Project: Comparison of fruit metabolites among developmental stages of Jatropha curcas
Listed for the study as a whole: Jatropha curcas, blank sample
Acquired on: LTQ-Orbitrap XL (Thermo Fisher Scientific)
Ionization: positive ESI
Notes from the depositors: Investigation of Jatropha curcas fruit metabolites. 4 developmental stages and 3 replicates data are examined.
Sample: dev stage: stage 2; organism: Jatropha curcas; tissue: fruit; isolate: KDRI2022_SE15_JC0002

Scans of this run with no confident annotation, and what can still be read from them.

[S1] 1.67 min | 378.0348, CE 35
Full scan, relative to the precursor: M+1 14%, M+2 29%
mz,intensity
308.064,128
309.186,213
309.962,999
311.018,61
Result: Likely inorganic or metal-containing ion. This scan alone may not settle the call.

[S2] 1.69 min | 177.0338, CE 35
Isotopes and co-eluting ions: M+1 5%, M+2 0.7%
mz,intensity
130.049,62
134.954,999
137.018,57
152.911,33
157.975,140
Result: Likely inorganic or metal-containing ion. This scan alone may not settle the call.

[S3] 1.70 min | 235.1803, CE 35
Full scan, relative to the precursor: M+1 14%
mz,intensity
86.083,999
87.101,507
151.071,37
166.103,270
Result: Tentative composition C14H23N2O+. This scan alone may not settle the call.

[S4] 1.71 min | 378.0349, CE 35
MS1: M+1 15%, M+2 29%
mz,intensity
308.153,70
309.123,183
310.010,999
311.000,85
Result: Likely inorganic or metal-containing ion. This scan alone may not settle the call.

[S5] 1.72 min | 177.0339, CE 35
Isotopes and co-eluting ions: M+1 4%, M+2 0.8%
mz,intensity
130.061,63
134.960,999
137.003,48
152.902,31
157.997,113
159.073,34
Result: Likely inorganic or metal-containing ion. This scan alone may not settle the call.

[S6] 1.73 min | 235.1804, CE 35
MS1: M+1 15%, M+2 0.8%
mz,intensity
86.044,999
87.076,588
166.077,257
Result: Tentative composition C14H23N2O+. Much of the strong signal is not assigned to this ion.

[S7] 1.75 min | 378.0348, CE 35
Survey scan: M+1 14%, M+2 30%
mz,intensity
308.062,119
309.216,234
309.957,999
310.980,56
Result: Likely inorganic or metal-containing ion.

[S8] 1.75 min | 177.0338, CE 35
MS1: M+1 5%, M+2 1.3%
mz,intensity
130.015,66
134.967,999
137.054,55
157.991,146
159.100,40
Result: Likely inorganic or metal-containing ion. This scan alone may not settle the call.

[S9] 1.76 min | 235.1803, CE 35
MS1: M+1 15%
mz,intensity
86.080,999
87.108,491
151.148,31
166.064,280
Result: Tentative composition C14H23N2O+. This scan alone may not settle the call. Much of the strong signal is not assigned to this ion.

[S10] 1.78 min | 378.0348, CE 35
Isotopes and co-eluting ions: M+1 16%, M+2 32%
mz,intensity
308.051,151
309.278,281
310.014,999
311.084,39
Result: Likely inorganic or metal-containing ion. This scan alone may not settle the call.

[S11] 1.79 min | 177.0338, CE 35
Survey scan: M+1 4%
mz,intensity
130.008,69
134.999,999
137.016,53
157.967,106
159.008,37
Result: Likely inorganic or metal-containing ion. This scan alone may not settle the call.

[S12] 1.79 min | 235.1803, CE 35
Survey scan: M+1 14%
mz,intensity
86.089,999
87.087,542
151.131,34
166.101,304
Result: Tentative composition C14H23N2O+. This scan alone may not settle the call. Much of the strong signal is not assigned to this ion.

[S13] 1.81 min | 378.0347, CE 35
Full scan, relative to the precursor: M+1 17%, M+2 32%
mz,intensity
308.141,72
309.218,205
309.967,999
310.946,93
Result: Likely inorganic or metal-containing ion. This scan alone may not settle the call.

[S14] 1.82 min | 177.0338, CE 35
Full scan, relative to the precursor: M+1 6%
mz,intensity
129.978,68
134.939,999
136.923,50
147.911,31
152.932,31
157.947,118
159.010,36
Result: Likely inorganic or metal-containing ion. This scan alone may not settle the call.

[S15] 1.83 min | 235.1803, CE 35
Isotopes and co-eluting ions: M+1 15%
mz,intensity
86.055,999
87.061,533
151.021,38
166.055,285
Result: Tentative composition C14H23N2O+. This scan alone may not settle the call. Much of the strong signal is not assigned to this ion.

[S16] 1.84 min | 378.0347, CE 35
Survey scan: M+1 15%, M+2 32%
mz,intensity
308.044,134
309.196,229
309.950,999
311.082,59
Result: Likely inorganic or metal-containing ion. This scan alone may not settle the call.

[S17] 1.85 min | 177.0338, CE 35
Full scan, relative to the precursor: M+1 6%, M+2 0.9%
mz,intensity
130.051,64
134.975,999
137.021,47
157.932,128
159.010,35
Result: Likely inorganic or metal-containing ion.

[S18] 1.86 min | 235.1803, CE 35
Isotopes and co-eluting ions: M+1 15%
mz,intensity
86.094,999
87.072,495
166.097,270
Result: Tentative composition C14H23N2O+. Much of the strong signal is not assigned to this ion.

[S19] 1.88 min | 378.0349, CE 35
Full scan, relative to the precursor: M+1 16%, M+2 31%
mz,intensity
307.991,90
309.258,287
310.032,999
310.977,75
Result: Likely inorganic or metal-containing ion. This scan alone may not settle the call.

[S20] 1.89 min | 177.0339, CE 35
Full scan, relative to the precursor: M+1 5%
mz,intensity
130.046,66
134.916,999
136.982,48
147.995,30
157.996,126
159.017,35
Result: Likely inorganic or metal-containing ion. This scan alone may not settle the call.

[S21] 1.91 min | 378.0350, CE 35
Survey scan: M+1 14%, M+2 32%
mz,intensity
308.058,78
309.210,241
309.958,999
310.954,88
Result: Likely inorganic or metal-containing ion.

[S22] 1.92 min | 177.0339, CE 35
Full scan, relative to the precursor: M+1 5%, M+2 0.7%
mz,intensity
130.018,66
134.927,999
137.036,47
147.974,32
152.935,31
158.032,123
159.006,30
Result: Likely inorganic or metal-containing ion. This scan alone may not settle the call.

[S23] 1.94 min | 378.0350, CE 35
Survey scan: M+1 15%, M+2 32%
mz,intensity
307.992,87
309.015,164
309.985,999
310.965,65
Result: Likely inorganic or metal-containing ion. This scan alone may not settle the call.

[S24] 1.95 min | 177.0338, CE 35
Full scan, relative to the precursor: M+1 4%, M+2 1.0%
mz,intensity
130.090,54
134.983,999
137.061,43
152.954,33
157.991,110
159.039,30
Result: Likely inorganic or metal-containing ion. This scan alone may not settle the call.

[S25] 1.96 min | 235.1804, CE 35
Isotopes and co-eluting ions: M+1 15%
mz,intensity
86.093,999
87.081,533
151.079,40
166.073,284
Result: Tentative composition C14H23N2O+. Much of the strong signal is not assigned to this ion.

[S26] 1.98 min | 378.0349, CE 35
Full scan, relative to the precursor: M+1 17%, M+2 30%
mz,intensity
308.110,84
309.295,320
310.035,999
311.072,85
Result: Likely inorganic or metal-containing ion. This scan alone may not settle the call.

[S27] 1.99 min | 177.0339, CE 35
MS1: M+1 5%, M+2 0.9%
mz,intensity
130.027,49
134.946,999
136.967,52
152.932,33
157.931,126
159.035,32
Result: Likely inorganic or metal-containing ion. This scan alone may not settle the call.

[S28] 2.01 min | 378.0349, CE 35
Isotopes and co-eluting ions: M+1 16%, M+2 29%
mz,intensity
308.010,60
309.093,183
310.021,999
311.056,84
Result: Likely inorganic or metal-containing ion. This scan alone may not settle the call.

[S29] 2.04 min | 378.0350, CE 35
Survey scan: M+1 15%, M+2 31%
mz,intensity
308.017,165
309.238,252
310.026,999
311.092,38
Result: Likely inorganic or metal-containing ion. This scan alone may not settle the call.
